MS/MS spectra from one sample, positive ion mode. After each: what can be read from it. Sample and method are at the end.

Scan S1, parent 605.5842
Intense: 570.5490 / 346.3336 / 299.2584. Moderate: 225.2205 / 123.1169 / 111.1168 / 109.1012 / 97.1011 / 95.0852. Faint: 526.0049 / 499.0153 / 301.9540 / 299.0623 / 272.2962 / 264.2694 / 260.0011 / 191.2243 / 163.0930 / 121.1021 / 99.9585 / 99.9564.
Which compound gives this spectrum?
Precursor loses H2O + NH3 to 570.5490. Small ions: 123.1169 C9H15+, 111.1168 C8H15+, 109.1012 C8H13+, 97.1011 C7H13+, 95.0852 C7H11+. No formula scored well. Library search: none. Observed at 1360 s.

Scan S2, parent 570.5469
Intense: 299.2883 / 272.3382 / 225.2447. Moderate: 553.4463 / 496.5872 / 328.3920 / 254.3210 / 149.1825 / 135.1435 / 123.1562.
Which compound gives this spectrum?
Tentative composition C35H72NO4+. This scan alone may not settle the call. Observed at 1361 s.

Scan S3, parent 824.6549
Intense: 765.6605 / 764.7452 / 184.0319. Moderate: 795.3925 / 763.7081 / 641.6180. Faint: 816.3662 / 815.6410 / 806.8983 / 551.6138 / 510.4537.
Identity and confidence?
The ion is C48H91NO7P+. This scan alone may not settle the call. Observed at 1361 s.

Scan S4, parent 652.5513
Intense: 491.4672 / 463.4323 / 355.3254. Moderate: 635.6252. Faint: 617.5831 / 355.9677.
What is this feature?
The ion is C39H74NO6+. This scan alone may not settle the call. Observed at 1363 s.

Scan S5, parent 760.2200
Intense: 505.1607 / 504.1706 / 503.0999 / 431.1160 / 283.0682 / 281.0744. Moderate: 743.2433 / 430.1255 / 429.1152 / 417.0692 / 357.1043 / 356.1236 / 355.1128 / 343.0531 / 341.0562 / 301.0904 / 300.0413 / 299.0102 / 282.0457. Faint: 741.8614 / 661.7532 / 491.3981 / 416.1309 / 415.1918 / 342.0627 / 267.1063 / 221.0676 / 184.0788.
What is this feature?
Reads as siloxane background ion. This scan alone may not settle the call. Observed at 1366 s.

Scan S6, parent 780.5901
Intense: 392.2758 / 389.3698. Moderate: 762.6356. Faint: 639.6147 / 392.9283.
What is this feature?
The ion is C45H83NO7P+. This scan alone may not settle the call. Observed at 1368 s.

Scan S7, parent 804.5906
Intense: 420.3217 [C26H44O4+•]. Moderate: 786.6314 / 385.2593 / 184.0795. Faint: 760.5988 / 663.6033 / 420.9232.
What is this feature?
The ion is C47H83NO7P+. This scan alone may not settle the call. Observed at 1370 s.

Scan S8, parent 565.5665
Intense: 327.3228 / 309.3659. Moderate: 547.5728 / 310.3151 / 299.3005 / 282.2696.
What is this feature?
The ion is C36H73N2O2+. This scan alone may not settle the call. Some main peaks are unassigned, so the spectrum may be mixed. Observed at 1370 s.

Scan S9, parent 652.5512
Intense: 463.3894 / 355.2888 [C24H37NO+•]. Moderate: 635.5278 [C39H71O6+ (loss of NH3)] / 491.4277. Faint: 617.6190 / 263.2367.
What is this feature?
Tentative composition C39H74NO6+. Observed at 1372 s.

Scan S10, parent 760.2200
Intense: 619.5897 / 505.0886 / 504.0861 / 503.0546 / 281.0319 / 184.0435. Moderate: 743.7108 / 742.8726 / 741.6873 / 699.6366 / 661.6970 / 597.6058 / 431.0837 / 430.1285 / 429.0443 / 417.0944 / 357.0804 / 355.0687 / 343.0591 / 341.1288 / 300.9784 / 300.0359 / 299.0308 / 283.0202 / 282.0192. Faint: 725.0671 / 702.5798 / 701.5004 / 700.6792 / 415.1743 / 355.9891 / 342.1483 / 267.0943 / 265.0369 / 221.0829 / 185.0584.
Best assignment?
Reads as siloxane background ion. This scan alone may not settle the call. Observed at 1376 s.

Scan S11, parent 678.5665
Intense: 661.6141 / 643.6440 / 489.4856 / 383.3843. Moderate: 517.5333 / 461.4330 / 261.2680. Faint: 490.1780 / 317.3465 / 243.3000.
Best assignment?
The ion is C41H76NO6+. This scan alone may not settle the call. Some main peaks are unassigned, so the spectrum may be mixed. Observed at 1380 s.

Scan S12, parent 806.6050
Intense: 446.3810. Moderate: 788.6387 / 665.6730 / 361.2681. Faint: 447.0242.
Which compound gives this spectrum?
Tentative composition C47H85NO7P+. Observed at 1383 s.

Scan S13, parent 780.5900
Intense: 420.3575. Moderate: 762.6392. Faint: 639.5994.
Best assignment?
The ion is C45H83NO7P+. This scan alone may not settle the call. Observed at 1384 s.

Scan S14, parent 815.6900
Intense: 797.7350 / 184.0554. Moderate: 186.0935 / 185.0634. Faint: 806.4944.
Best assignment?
Tentative composition C47H94N2O6P+. The selected precursor is its M+2 isotope peak. Observed at 1397 s.

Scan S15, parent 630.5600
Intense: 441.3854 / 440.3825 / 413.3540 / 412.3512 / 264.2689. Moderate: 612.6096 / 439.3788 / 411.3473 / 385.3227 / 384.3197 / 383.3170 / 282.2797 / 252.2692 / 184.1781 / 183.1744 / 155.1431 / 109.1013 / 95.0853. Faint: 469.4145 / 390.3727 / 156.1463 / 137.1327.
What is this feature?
Small ions: 155.1431 C10H19O+, 109.1013 C8H13+, 95.0853 C7H11+. No formula scored well. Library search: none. Observed at 1407 s.

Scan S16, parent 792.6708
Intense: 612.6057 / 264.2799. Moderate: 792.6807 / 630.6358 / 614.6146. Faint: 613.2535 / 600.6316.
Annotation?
Probably HexCer 42:2;O2, C48H91NO8, as [M+H-H2O]+. This scan alone may not settle the call. Observed at 1409 s.

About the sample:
Source: Homo sapiens
Mass spectrometer: LTQ Velos ETD
Run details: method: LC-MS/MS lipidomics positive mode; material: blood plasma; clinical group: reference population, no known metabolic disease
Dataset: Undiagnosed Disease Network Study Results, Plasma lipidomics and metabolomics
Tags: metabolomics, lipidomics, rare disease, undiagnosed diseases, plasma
